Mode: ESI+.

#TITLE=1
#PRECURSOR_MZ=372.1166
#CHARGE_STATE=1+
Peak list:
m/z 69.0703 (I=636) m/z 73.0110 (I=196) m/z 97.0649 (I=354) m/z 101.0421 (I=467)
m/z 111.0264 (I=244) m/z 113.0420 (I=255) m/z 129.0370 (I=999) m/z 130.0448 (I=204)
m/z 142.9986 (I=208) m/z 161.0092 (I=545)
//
By mass alone: 97.0649 C6H9O+, 69.0703 C5H9+. tR 9.7 min.

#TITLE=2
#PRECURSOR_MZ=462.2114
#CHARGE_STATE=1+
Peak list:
m/z 69.0339 (I=262)(C4H5O+) m/z 97.0649 (I=172)(C6H9O+) m/z 113.0421 (I=562) m/z 119.0856 (I=999)(C9H11+)
m/z 135.0804 (I=158)(C9H11O+) m/z 145.0142 (I=180)(C5H5O5+) m/z 147.0652 (I=215)(C6H11O4+) m/z 194.9969 (I=309)
m/z 196.9924 (I=326) m/z 287.0071 (I=178)
//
Likely formula C24H28O8 ([M+NH4]+, ion C24H32NO8+). A better scan would help confirm this. Estimated probability 0.77. tR 9.7 min.

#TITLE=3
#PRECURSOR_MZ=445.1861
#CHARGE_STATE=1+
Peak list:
m/z 69.0339 (I=174)(C4H5O+) m/z 83.0493 (I=44)(C5H7O+) m/z 111.0440 (I=41)(C6H7O2+) m/z 119.0856 (I=999)(C9H11+)
m/z 129.0549 (I=40)(C6H9O3+) m/z 133.0649 (I=116)(C9H9O+) m/z 135.0805 (I=68)(C9H11O+) m/z 147.0652 (I=111)(C6H11O4+)
m/z 149.0598 (I=135)(C9H9O2+)
//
Likely formula C24H28O8 ([M+H]+, ion C24H29O8+). Estimated probability 0.75. tR 9.7 min.

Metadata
Source: Bacteroides thetaiotaomicron
MS platform: Q Exactive
Preparation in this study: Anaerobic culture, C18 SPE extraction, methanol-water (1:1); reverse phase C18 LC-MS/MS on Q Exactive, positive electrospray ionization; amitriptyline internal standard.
Sample metadata: medium: PSB; treatment: Onions extract; strain: VPI-5482; time: 0 h; extract: C18 SPE, methanol-water (1:1); method: C18 reverse phase, positive mode, Q Exactive
Dataset: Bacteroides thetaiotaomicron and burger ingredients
